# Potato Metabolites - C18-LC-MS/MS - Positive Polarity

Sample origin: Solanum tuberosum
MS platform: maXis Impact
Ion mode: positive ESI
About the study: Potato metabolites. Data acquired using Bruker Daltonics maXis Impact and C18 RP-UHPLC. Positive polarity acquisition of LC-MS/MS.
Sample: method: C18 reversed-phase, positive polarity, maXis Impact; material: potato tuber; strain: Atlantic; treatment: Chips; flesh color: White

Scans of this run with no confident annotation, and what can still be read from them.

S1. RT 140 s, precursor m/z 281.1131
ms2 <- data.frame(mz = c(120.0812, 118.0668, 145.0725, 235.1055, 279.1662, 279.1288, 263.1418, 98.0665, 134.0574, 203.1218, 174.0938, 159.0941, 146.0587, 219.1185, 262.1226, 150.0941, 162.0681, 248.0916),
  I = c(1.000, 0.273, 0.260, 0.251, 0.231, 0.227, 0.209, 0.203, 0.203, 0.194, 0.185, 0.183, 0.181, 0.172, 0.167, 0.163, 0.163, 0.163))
C13H17N2O5+; most likely C13H16N2O5 as [M+H]+. No structure assigned.

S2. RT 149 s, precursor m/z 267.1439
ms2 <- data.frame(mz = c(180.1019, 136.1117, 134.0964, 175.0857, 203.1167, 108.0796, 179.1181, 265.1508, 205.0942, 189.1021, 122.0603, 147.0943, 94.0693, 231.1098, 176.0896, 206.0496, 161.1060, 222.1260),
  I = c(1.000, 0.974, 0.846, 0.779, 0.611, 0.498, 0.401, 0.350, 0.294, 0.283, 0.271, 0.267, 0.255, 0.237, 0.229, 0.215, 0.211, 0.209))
Best ion formula, uncertain: C12H19N4O3+. A better scan would help confirm this. Estimated probability 0.55.

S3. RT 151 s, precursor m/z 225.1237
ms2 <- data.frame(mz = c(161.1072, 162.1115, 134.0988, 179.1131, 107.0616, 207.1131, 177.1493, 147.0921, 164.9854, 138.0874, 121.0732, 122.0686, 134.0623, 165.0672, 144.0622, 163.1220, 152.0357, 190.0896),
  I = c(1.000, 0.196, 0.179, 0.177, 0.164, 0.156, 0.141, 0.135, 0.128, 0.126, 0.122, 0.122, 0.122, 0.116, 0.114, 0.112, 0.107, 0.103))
Neutral losses: H2O to 207.1131, CH2O2 + H2O to 161.1072. C11H17N2O3+; most likely C11H16N2O3 as [M+H]+. No structure assigned.

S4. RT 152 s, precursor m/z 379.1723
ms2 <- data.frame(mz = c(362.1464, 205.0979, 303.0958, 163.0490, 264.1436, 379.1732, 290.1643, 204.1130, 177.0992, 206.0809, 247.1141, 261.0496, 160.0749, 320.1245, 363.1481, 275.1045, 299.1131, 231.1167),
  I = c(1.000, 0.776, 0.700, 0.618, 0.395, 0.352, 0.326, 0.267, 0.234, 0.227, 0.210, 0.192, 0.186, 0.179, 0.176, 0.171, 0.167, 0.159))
Neutral losses: NH3 to 362.1464. C16H23N6O5+; most likely C16H22N6O5 as [M+H]+. No structure assigned. Estimated probability 0.79.

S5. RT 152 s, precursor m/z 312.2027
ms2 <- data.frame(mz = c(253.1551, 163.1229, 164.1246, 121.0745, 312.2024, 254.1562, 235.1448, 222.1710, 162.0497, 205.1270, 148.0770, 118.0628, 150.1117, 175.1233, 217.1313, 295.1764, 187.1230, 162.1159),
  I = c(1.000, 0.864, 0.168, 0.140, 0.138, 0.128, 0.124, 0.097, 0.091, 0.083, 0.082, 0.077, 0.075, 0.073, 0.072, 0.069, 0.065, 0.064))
Fragments with one fitting formula: 150.1117 C6H16NO3+.

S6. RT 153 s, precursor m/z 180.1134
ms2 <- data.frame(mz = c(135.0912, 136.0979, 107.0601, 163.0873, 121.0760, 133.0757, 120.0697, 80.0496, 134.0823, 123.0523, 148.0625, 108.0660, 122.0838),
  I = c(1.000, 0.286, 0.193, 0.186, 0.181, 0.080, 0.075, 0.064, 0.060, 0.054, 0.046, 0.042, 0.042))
Neutral losses: NH3 to 163.0873, CH3NO to 135.0912. C9H14N3O+; most likely C9H13N3O as [M+H]+. No structure assigned. Class: Diazines. Estimated probability 0.81.

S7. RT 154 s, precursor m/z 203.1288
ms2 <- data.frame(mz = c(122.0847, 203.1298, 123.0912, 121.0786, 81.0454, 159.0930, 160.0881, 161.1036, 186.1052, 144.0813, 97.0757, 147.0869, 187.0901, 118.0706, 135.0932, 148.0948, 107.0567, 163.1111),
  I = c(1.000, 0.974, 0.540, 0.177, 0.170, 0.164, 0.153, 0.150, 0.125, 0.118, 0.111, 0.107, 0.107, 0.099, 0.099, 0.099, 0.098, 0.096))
Best ion formula, uncertain: C11H15N4+. Estimated probability 0.57.

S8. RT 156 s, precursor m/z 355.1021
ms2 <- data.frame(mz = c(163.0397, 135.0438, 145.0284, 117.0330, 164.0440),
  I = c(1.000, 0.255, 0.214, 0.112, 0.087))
Likely Chlorogenic Acid, O=C(C=Cc1ccc(O)c(O)c1)OC1CC(O)(C(=O)O)CC(O)C1O (C16H18O9, [M+H]+). Class: Cinnamic acids and derivatives. Estimated probability 0.84.
Chance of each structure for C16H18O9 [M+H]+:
- 84% Chlorogenic Acid, O=C(C=Cc1ccc(O)c(O)c1)OC1CC(O)(C(=O)O)CC(O)C1O
- 4% Cryptochlorogenic acid, O=C(C=Cc1ccc(O)c(O)c1)OC1C(O)CC(O)(C(=O)O)CC1O
- 12% not listed

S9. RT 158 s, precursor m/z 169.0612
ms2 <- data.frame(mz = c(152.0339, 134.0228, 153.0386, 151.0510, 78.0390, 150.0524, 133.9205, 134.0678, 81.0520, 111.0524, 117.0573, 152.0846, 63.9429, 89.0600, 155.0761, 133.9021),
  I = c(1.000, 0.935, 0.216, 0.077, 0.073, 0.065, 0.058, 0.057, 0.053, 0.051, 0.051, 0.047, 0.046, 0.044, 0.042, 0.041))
Neutral losses: NH3 to 152.0339. Composition C7H9N2O3+; not identified further. A better scan would help confirm this. Estimated probability 0.94.
Chance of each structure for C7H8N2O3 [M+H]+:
- 13% 3-hydrazinyl-4-hydroxybenzoic acid, NNc1cc(C(=O)O)ccc1O
- 4% 5-hydrazinyl-2-hydroxybenzoic acid, NNc1ccc(O)c(C(=O)O)c1
- 3% NNc1c(O)cccc1C(=O)O (in silico)
- 3% 3-hydrazinyl-2-hydroxybenzoic acid, NNc1cccc(C(=O)O)c1O
- 77% not listed

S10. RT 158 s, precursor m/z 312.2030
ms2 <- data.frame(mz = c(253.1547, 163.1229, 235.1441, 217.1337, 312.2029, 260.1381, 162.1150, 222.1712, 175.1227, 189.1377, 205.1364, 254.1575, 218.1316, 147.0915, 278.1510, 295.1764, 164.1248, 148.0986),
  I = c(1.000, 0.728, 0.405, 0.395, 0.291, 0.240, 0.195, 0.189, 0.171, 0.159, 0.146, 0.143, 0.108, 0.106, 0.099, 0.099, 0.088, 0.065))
Best ion formula, uncertain: C14H26N5O3+. Estimated probability 0.59.

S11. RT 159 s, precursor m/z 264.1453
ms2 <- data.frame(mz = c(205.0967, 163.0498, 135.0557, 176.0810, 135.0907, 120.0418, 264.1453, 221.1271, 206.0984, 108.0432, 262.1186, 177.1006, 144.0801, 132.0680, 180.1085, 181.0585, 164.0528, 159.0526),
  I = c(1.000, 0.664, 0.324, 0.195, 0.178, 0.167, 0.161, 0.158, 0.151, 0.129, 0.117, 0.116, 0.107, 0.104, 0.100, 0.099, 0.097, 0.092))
Best ion formula, uncertain: C12H18N5O2+. Estimated probability 0.66.

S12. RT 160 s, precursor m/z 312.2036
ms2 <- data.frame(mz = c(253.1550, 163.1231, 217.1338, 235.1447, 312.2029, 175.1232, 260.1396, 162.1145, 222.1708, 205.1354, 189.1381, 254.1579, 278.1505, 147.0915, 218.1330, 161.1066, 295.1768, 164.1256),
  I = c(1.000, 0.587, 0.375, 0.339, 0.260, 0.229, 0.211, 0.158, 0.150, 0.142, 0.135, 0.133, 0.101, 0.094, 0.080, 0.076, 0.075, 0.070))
Best ion formula, uncertain: C14H26N5O3+. Estimated probability 0.59.

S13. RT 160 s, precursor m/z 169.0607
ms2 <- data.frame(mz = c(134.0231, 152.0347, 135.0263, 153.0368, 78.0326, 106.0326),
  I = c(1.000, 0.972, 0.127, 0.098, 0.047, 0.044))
Neutral losses: NH3 to 152.0347, H2O + NH3 to 134.0231. Best ion formula, uncertain: C7H9N2O3+. This spectrum alone may not be enough to confirm it. Estimated probability 0.70.
Chance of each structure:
- 5% NNc1c(O)cccc1C(=O)O as [M+H]+ (in silico)
- 5% 5-hydrazinyl-2-hydroxybenzoic acid, NNc1ccc(O)c(C(=O)O)c1 as [M+H]+
- 5% 3-hydrazinyl-2-hydroxybenzoic acid, NNc1cccc(C(=O)O)c1O as [M+H]+
- 4% 3-hydrazinyl-4-hydroxybenzoic acid, NNc1cc(C(=O)O)ccc1O as [M+H]+
- 4% 2-Nitrosobenzoic acid, O=Nc1ccccc1C(=O)O as [M+NH4]+
- 77% not listed

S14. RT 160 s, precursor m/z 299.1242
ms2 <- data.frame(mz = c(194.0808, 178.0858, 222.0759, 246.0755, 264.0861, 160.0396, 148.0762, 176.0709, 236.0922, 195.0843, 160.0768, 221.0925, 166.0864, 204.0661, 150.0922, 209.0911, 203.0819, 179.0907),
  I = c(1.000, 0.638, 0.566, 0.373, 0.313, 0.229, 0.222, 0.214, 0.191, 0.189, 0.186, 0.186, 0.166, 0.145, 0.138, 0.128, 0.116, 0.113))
Neutral losses: H2O + NH3 to 264.0861. Best ion formula, uncertain: C13H19N2O6+. Estimated probability 0.81.

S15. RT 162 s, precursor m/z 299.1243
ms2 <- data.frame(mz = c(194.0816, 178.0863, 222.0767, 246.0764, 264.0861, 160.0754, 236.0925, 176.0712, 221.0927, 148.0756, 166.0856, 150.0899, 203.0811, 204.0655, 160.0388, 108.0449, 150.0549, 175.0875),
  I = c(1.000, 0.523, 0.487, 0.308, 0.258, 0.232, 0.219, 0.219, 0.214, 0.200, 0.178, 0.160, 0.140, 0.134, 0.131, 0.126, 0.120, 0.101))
Neutral losses: H2O + NH3 to 264.0861. Best ion formula, uncertain: C13H19N2O6+. Estimated probability 0.81.
